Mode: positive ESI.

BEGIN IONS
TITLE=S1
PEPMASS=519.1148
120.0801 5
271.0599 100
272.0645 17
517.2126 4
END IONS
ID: Tentative composition C24H23O13+. Elutes at 254 s.
Candidates for C24H23O13 [M]+, with the chance of each: Pelargonidin 3-O-(6-O-malonyl-glucoside), O=C(O)CC(=O)OCC1OC(Oc2cc3c(O)cc(O)cc3[o+]c2-c2ccc(O)cc2)C(O)C(O)C1O (23%); something else (77%)
Annotated peaks: m/z 271.0599 C15H11O5+

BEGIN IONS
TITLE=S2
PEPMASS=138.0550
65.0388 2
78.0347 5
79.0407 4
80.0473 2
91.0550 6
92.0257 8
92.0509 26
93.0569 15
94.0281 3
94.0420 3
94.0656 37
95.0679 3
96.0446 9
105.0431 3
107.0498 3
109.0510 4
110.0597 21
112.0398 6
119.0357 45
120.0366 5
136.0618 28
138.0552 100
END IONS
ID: Composition C7H8NO2+; not identified further. Elutes at 22 s.

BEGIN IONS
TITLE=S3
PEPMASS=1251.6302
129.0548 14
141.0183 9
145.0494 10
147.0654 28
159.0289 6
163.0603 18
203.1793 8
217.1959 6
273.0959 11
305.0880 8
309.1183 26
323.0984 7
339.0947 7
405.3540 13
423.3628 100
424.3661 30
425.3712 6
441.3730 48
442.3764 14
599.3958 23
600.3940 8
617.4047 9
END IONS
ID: By mass alone: 163.0603 C6H11O5+, 159.0289 C6H7O5+, 147.0654 C6H11O4+, 141.0183 C6H5O4+, 129.0548 C6H9O3+. Possible markers: 163.0603 (hexose oxonium). No confident formula. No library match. Elutes at 283 s.

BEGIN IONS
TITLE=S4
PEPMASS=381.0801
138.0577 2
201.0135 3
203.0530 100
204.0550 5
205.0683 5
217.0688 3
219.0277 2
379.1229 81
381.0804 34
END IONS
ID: Composition C15H18NaO10+; not identified further. This scan alone may not settle the call. Elutes at 15 s.
Annotated peaks: m/z 381.0804 C15H18NaO10+ (precursor); m/z 203.0530 C6H12NaO6+

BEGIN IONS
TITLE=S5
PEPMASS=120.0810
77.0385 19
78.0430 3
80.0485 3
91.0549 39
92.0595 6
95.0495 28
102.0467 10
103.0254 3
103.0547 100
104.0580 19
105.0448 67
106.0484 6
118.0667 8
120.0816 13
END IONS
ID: Composition C8H10N+; not identified further. This scan alone may not settle the call. Elutes at 32 s.
Annotated peaks: m/z 120.0816 C8H10N+ (precursor); m/z 103.0547 C8H7+ (loss of NH3); m/z 102.0467 C8H6+•; m/z 91.0549 C7H7+ (loss of CH3N); m/z 77.0385 C6H5+ (loss of C2H5N)

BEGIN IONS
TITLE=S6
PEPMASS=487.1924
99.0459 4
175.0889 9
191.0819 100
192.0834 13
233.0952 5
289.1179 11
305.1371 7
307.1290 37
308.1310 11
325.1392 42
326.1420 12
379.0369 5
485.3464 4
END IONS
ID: Likely formula C21H30N2O11 ([M+H]+, ion C21H31N2O11+). Elutes at 191 s.
Annotated peaks: m/z 325.1392 C15H21N2O6+; m/z 307.1290 C15H19N2O5+; m/z 289.1179 C15H17N2O4+; m/z 191.0819 C10H11N2O2+

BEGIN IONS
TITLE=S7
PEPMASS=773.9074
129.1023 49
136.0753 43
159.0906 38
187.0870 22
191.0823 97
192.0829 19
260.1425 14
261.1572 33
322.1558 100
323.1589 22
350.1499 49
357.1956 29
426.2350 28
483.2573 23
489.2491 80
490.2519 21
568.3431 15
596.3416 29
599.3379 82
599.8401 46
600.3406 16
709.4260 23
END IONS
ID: By mass alone: 129.1023 C6H13N2O+. No confident formula. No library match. Elutes at 276 s.

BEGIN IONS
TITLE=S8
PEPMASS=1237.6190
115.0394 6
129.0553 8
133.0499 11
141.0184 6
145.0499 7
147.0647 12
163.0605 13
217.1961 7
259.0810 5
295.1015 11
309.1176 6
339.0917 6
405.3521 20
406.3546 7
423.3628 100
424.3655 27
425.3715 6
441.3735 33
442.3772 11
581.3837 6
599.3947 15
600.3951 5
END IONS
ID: [M+H]+ of C59H96O27; a weak lead is CC1OC(OC2C(OC3C(OC4CCC5(C)C(CCC6(C)C5CC=C5C7CC(C)(C)CC(OC8OCC(O)C(O)C8OC8OC(CO)C(O)C(O)C8O)C7(C)CCC56C)C4(C)CO)OC(C(=O)O)C(O)C3O)OC(CO)C(O)C2O)C(O)C(O)C1O or something close to it. Elutes at 273 s.
Candidates for C59H96O27 [M+H]+, with the chance of each: CC1OC(OC2C(OC3C(C(=O)O)OC(OC4CCC5(C)C(CCC6(C)C5CCC57OCC8(CCC(C)(C)CC85)C(O)CC67C)C4(C)C)C(OC4OC(CO)C(OC5OC(CO)C(O)C5O)C(O)C4O)C3O)OC(CO)C(O)C2O)C(O)C(O)C1O (7%); CC1OC(OC2C(OC3C(O)C(C(=O)O)OC(OC4CCC5(C)C(CCC6(C)C5CCC57OCC8(CCC(C)(C)CC85)C(O)CC67C)C4(C)C)C3OC3OC(CO)C(OC4OCC(O)C(O)C4O)C(O)C3O)OC(CO)C(O)C2O)C(O)C(O)C1O (6%); CC1OC(OC2C(OC3C(OC4CCC5(C)C(CCC6(C)C5CC=C5C7CC(C)(C)CC(OC8OCC(O)C(O)C8OC8OC(CO)C(O)C(O)C8O)C7(C)CCC56C)C4(C)CO)OC(C(=O)O)C(O)C3O)OC(CO)C(O)C2O)C(O)C(O)C1O (4%); something else (83%)
Annotated peaks: m/z 441.3735 C30H49O2+; m/z 423.3628 C30H47O+; m/z 405.3521 C30H45+; m/z 339.0917 C12H19O11+; m/z 309.1176 C12H21O9+; m/z 259.0810 C11H15O7+; m/z 217.1961 C16H25+; m/z 163.0605 C6H11O5+; m/z 147.0647 C6H11O4+; m/z 145.0499 C6H9O4+; m/z 141.0184 C6H5O4+; m/z 133.0499 C5H9O4+; m/z 129.0553 C6H9O3+; m/z 115.0394 C5H7O3+

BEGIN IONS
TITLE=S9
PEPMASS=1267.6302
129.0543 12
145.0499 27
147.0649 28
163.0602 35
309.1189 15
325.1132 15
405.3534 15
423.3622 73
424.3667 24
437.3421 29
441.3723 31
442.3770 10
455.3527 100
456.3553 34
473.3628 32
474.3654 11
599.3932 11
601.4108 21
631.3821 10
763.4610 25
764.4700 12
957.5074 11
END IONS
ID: Likely formula C60H98O28 ([M+H]+, ion C60H99O28+). This scan alone may not settle the call. Elutes at 266 s.
Annotated peaks: m/z 957.5074 C48H77O19+; m/z 764.4700 C42H68O12+•; m/z 763.4610 C42H67O12+; m/z 473.3628 C30H49O4+; m/z 455.3527 C30H47O3+; m/z 441.3723 C30H49O2+; m/z 437.3421 C30H45O2+; m/z 423.3622 C30H47O+; m/z 405.3534 C30H45+; m/z 325.1132 C12H21O10+; m/z 309.1189 C12H21O9+; m/z 163.0602 C6H11O5+; m/z 147.0649 C6H11O4+; m/z 145.0499 C6H9O4+; m/z 129.0543 C6H9O3+

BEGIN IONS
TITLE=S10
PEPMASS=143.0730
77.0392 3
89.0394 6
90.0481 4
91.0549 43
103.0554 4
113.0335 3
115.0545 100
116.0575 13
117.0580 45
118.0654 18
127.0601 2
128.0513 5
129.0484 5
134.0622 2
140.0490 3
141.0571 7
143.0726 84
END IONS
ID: By mass alone: 115.0545 C9H7+, 91.0549 C7H7+. Possible markers: 91.0549 (benzyl or tropylium). No confident formula. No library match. Elutes at 55 s.

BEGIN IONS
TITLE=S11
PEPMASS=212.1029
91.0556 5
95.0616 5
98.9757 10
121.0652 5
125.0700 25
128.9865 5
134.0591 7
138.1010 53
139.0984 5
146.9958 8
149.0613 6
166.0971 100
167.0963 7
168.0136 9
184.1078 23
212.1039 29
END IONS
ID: Likely formula C9H13N3O3 ([M+H]+, ion C9H14N3O3+). This scan alone may not settle the call. Elutes at 27 s.
Annotated peaks: m/z 212.1039 C9H14N3O3+ (precursor); m/z 184.1078 C8H14N3O2+ (loss of CO); m/z 166.0971 C8H12N3O+ (loss of CH2O2); m/z 121.0652 C8H9O+ (loss of CH5N3O2)

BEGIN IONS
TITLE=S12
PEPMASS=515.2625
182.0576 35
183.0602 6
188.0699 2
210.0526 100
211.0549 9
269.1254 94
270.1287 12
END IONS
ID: Tentative composition C28H36N4NaO4+. Elutes at 77 s.
Annotated peaks: m/z 210.0526 C11H9NNaO2+; m/z 182.0576 C10H9NNaO+

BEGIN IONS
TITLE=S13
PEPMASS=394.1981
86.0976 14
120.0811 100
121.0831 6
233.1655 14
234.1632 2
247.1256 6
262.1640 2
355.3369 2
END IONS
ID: Likely formula C19H27N3O6 ([M+H]+, ion C19H28N3O6+). Elutes at 186 s.
Candidates for C19H27N3O6 [M+H]+, with the chance of each: Leu-Phe-Asp, CC(C)CC(N)C(=O)NC(Cc1ccccc1)C(=O)NC(CC(=O)O)C(=O)O (18%); Ile-Phe-Asp, CCC(C)C(N)C(=O)NC(Cc1ccccc1)C(=O)NC(CC(=O)O)C(=O)O (5%); something else (77%)
Annotated peaks: m/z 233.1655 C14H21N2O+; m/z 120.0811 C8H10N+

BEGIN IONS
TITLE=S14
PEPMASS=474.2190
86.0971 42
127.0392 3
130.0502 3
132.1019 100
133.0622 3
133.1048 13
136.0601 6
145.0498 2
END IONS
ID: Tentative composition C18H36NO13+. This ion alone may not settle the call. Elutes at 25 s.
Annotated peaks: m/z 136.0601 C4H10NO4+; m/z 132.1019 C6H14NO2+; m/z 86.0971 C5H12N+

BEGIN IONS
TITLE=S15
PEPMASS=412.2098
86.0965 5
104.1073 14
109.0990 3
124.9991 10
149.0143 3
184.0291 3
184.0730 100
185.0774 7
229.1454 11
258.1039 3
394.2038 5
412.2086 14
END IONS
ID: Tentatively the lipid LPC 9:1;O (C17H34NO8P, [M+H]+). Elutes at 212 s.
Annotated peaks: m/z 412.2086 C17H35NO8P+ (precursor); m/z 229.1454 C15H19NO+•; m/z 184.0730 C5H15NO4P+; m/z 124.9991 C2H6O4P+; m/z 104.1073 C5H14NO+; m/z 86.0965 C5H12N+

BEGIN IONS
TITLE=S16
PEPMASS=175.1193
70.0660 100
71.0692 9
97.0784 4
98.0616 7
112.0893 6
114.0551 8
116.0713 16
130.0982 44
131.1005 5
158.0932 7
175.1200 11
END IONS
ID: Likely Arginine, NC(N)=NCCCC(N)C(=O)O (C6H14N4O2, [M+H]+). Elutes at 15 s.
Candidates for C6H14N4O2 [M+H]+, with the chance of each: Arginine, NC(N)=NCCCC(N)C(=O)O (84%); something else (16%)
Annotated peaks: m/z 175.1200 C6H15N4O2+ (precursor); m/z 158.0932 C6H12N3O2+ (loss of NH3); m/z 130.0982 C5H12N3O+ (loss of CH3NO); m/z 116.0713 C5H10NO2+ (*CCCC(N)C(=O)O); m/z 114.0551 C5H8NO2+ (loss of CH7N3); m/z 70.0660 C4H8N+

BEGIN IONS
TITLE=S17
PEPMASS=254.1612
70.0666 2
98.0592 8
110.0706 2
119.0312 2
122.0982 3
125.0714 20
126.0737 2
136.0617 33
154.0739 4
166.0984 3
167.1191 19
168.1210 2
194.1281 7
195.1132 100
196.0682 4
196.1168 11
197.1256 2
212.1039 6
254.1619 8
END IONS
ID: [M+H]+ of C11H19N5O2; a weak lead is Verpacamide A, NC(N)=NCCCC1NC(=O)C2CCCN2C1=O or something close to it. Elutes at 28 s.
Candidates for C11H19N5O2 [M+H]+, with the chance of each: Verpacamide A, NC(N)=NCCCC1NC(=O)C2CCCN2C1=O (66%); something else (34%)
Annotated peaks: m/z 254.1619 C11H20N5O2+ (precursor); m/z 195.1132 C10H15N2O2+ (loss of CH5N3); m/z 194.1281 C10H16N3O+ (loss of CH4N2O); m/z 136.0617 C5H6N5+; m/z 125.0714 C6H9N2O+; m/z 98.0592 C5H8NO+

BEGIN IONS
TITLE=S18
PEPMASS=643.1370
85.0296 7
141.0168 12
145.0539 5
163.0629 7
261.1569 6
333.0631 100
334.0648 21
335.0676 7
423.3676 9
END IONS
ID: Tentative composition C24H28N8NaO8S2+. Elutes at 263 s.
Annotated peaks: m/z 145.0539 C4H9N4S+

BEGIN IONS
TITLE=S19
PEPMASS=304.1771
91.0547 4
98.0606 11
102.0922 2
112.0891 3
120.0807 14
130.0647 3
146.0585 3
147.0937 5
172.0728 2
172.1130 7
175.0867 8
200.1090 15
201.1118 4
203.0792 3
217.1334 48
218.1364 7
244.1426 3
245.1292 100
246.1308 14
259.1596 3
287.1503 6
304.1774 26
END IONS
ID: [M+H]+ of C15H21N5O2; probably N=C(N)NCCCC1NC(=O)C(Cc2ccccc2)NC1=O or a near isomer. Elutes at 51 s.
Candidates for C15H21N5O2 [M+H]+, with the chance of each: N=C(N)NCCCC1NC(=O)C(Cc2ccccc2)NC1=O (74%); something else (26%)
Annotated peaks: m/z 304.1774 C15H22N5O2+ (precursor); m/z 287.1503 C15H19N4O2+ (loss of NH3); m/z 245.1292 C14H17N2O2+ (loss of CH5N3); m/z 217.1334 C13H17N2O+ (loss of C2H5N3O); m/z 175.0867 C10H11N2O+; m/z 172.1130 C12H14N+; m/z 120.0807 C8H10N+; m/z 98.0606 C5H8NO+

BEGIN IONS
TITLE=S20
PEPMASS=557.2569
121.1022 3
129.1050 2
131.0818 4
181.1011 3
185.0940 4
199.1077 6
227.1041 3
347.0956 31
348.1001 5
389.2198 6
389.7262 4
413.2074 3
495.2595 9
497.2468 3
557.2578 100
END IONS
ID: Tentative composition C25H42NaO12+. This scan alone may not settle the call. Elutes at 236 s.
Annotated peaks: m/z 557.2578 C25H42NaO12+ (precursor); m/z 347.0956 C12H20NaO10+; m/z 227.1041 C13H16NaO2+; m/z 185.0940 C11H14NaO+; m/z 181.1011 C14H13+; m/z 121.1022 C9H13+

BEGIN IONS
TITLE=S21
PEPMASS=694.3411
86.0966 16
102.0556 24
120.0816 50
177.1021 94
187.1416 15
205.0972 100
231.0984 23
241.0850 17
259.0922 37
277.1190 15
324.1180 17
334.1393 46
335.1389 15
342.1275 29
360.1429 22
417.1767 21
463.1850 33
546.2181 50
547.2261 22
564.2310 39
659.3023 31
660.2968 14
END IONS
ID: Neutral losses: H2O + NH3 to 659.3023. By mass alone: 102.0556 C4H8NO2+, 86.0966 C5H12N+. Possible markers: 86.0966 (leucine or isoleucine immonium). No confident formula. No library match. Elutes at 214 s.

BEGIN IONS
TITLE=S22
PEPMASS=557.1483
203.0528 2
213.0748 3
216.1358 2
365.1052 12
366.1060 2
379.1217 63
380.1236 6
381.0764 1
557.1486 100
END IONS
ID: Composition C19H34KO16+; not identified further. This ion alone may not settle the call. Elutes at 17 s.

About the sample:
Source given for the study: food metagenome
Acquired on: maXis
Study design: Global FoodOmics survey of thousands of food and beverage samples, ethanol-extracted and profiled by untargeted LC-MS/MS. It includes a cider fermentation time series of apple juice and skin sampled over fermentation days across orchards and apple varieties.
Material: food
Method: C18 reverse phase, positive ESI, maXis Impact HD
Extract: ethanol-water
Study: GFOP - Food - Plate1-26;28
Accession: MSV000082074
